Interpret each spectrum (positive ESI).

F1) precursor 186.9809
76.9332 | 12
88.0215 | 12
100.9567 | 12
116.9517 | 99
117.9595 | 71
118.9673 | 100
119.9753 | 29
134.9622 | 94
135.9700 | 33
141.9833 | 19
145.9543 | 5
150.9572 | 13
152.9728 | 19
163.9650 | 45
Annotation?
Reads as inorganic or metal-containing ion. Confidence 0.80. Elutes at 492 s.

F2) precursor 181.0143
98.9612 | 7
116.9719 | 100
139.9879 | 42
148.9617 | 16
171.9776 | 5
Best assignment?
Reads as inorganic or metal-containing ion. Confidence 0.80. Elutes at 505 s.

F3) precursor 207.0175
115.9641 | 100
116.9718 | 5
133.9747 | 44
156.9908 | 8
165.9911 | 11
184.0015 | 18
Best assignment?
Reads as inorganic or metal-containing ion. A better scan would help confirm this. Confidence 0.78. Elutes at 507 s.

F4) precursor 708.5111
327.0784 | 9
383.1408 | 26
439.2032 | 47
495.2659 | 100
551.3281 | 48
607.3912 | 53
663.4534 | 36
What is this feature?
Best ion formula, uncertain: C45H71ClNO3+. A better scan would help confirm this. Confidence 0.76. Elutes at 516 s.
Peak assignments: 327.0784 C19H16ClO3+; 383.1408 C23H24ClO3+; 439.2032 C27H32ClO3+; 495.2659 C31H40ClO3+; 551.3281 C35H48ClO3+; 607.3912 C39H56ClO3+; 663.4534 C43H64ClO3+ (loss of C2H7N)

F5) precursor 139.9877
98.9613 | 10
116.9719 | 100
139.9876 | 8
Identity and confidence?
Reads as inorganic or metal-containing ion. Confidence 0.80. Elutes at 518 s.

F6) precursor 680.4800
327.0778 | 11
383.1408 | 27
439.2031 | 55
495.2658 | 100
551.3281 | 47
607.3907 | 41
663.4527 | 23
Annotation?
Likely Tris(2,4-di-tert-butylphenyl)phosphate, CC(C)(C)c1ccc(OP(=O)(Oc2ccc(C(C)(C)C)cc2C(C)(C)C)Oc2ccc(C(C)(C)C)cc2C(C)(C)C)c(C(C)(C)C)c1 (C42H63O4P, [M+NH4]+). Class: Organic phosphoric acids and derivatives. Confidence 0.84. Elutes at 518 s.
Peak assignments: 327.0778 C18H16O4P+; 383.1408 C22H24O4P+; 439.2031 C26H32O4P+; 495.2658 C30H40O4P+; 551.3281 C34H48O4P+; 607.3907 C38H56O4P+ (loss of C4H11N); 663.4527 C42H64O4P+ (loss of NH3)
Candidates for C42H63O4P [M+NH4]+, with the chance of each: Tris(2,4-di-tert-butylphenyl)phosphate, CC(C)(C)c1ccc(OP(=O)(Oc2ccc(C(C)(C)C)cc2C(C)(C)C)Oc2ccc(C(C)(C)C)cc2C(C)(C)C)c(C(C)(C)C)c1 (0.84); other (0.16)

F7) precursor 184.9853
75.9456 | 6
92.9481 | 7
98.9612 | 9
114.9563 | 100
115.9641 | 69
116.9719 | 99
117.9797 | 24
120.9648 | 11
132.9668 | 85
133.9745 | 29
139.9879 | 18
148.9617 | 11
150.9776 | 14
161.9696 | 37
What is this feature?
Reads as inorganic or metal-containing ion. Confidence 0.80. Elutes at 523 s.

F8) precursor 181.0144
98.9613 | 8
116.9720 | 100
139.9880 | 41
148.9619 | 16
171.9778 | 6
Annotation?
Reads as inorganic or metal-containing ion. Confidence 0.80. Elutes at 531 s.

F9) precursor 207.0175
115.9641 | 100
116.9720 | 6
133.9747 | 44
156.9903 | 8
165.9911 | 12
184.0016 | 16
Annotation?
Reads as inorganic or metal-containing ion. A better scan would help confirm this. Confidence 0.78. Elutes at 544 s.

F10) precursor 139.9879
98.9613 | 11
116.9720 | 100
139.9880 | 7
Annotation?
Reads as inorganic or metal-containing ion. A better scan would help confirm this. Confidence 0.78. Elutes at 554 s.

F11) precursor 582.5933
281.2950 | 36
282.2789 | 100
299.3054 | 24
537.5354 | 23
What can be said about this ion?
Tentatively N-[2-(hexadecanoylamino)ethyl]octadecanamide, CCCCCCCCCCCCCCCCCC(=O)NCCNC(=O)CCCCCCCCCCCCCCC or a related isomer (C36H72N2O2, [M+NH4]+). Confidence 0.65. Elutes at 559 s.
Peak assignments: 281.2950 C18H37N2+; 282.2789 C18H36NO+; 299.3054 C18H39N2O+; 537.5354 C34H69N2O2+ (loss of C2H7N)
Candidates for C36H72N2O2 [M+NH4]+, with the chance of each: N-[2-(hexadecanoylamino)ethyl]octadecanamide, CCCCCCCCCCCCCCCCCC(=O)NCCNC(=O)CCCCCCCCCCCCCCC (0.65); other (0.35)

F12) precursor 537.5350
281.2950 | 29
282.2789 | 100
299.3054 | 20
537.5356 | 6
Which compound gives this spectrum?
[M+H]+ of C34H68N2O2; probably N-[2-(hexadecanoylamino)ethyl]hexadecanamide, CCCCCCCCCCCCCCCC(=O)NCCNC(=O)CCCCCCCCCCCCCCC or a near isomer. Class: Fatty Acyls. Confidence 0.73. Elutes at 560 s.
Peak assignments: 281.2950 C18H37N2+; 282.2789 C18H36NO+; 299.3054 C18H39N2O+; 537.5356 C34H69N2O2+ precursor
Candidates for C34H68N2O2 [M+H]+, with the chance of each: N-[2-(hexadecanoylamino)ethyl]hexadecanamide, CCCCCCCCCCCCCCCC(=O)NCCNC(=O)CCCCCCCCCCCCCCC (0.73); 2-hexyl-N-[2-(2-hexyldecanoylamino)ethyl]decanamide, CCCCCCCCC(CCCCCC)C(=O)NCCNC(=O)C(CCCCCC)CCCCCCCC (0.04); other (0.23)

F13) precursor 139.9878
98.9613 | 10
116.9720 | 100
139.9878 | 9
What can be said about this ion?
Reads as inorganic or metal-containing ion. Confidence 0.80. Elutes at 565 s.

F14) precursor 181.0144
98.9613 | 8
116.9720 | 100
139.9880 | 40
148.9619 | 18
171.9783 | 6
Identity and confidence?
Reads as inorganic or metal-containing ion. Confidence 0.80. Elutes at 568 s.

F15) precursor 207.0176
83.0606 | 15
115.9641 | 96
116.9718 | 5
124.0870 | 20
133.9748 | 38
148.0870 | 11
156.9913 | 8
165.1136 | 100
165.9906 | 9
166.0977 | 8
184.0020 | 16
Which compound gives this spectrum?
Reads as inorganic or metal-containing ion. A better scan would help confirm this. Confidence 0.78. Elutes at 581 s.

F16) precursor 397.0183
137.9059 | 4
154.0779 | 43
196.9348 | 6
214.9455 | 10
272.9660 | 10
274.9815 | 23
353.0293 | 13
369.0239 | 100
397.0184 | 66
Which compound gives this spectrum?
Mass differences fit CO to 369.0239, CO2 to 353.0293. Formula candidates: C19H14BrN2O3+ (score 0.28, explains 95%). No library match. Elutes at 582 s.

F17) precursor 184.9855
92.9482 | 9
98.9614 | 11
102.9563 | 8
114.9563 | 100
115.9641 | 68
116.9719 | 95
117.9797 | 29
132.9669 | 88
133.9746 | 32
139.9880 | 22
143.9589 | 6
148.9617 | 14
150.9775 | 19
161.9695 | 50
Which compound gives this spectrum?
Reads as inorganic or metal-containing ion. Confidence 0.80. Elutes at 582 s.

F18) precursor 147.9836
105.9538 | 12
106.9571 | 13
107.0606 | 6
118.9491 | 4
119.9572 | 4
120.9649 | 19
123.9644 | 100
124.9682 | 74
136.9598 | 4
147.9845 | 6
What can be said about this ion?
Reads as inorganic or metal-containing ion. Confidence 0.80. Elutes at 584 s.

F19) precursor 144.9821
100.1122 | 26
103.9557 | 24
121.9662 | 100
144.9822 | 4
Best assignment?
Likely iron adduct ion: FeC3H7NO2+. A better scan would help confirm this. Confidence 0.93. Elutes at 585 s.

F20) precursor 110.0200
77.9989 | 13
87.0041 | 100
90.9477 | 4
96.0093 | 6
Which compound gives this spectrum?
Likely magnesium adduct ion: MgC2H4N3O+. A better scan would help confirm this. Confidence 0.90. Elutes at 585 s.

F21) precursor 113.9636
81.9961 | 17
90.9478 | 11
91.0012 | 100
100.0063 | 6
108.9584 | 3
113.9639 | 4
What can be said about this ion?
Reads as inorganic or metal-containing ion. A better scan would help confirm this. Confidence 0.78. Elutes at 587 s.

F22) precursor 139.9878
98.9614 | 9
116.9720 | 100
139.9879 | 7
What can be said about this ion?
Reads as inorganic or metal-containing ion. A better scan would help confirm this. Confidence 0.78. Elutes at 587 s.

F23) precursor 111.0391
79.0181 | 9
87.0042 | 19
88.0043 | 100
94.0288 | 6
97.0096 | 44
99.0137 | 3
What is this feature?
No formula scored well. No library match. Elutes at 588 s.

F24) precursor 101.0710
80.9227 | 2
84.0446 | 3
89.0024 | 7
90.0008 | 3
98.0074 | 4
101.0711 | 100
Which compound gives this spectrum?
Best ion formula, uncertain: C4H9N2O+. Elutes at 589 s.

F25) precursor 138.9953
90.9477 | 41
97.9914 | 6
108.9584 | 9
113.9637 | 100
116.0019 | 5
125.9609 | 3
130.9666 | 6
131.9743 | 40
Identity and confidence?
Reads as inorganic or metal-containing ion. Confidence 0.80. Elutes at 589 s.

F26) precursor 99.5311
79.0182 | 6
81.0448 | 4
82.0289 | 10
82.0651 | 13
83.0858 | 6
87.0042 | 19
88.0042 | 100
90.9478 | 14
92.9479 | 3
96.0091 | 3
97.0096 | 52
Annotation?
No formula scored well. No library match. Elutes at 590 s.

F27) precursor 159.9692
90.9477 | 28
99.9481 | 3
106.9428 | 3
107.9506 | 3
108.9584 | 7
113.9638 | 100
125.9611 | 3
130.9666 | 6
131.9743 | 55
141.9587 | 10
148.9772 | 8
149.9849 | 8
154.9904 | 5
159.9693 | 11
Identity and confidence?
Reads as inorganic or metal-containing ion. Confidence 0.80. Elutes at 590 s.

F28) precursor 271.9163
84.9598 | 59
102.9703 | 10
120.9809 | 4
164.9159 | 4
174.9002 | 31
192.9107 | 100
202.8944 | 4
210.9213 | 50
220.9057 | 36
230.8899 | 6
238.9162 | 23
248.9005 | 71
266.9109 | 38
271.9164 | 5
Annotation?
Reads as inorganic or metal-containing ion. Confidence 0.80. Elutes at 591 s.

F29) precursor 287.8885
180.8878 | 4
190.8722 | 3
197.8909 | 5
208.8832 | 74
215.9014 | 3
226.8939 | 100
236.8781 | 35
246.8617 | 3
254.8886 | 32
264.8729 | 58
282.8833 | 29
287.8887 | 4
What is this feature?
Reads as inorganic or metal-containing ion. Confidence 0.80. Elutes at 591 s.

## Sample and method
Organism or sample type: Homo sapiens
Acquired on: Q Exactive
Study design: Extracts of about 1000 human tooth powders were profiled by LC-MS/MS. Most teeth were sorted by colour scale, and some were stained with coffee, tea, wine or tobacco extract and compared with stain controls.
Sample metadata: method: C18 reverse phase, ESI positive, Q Exactive; material: tooth powder; extract: methanol-water (1:1); clinical group: no disease reported
Title: phase2 1000 teeth
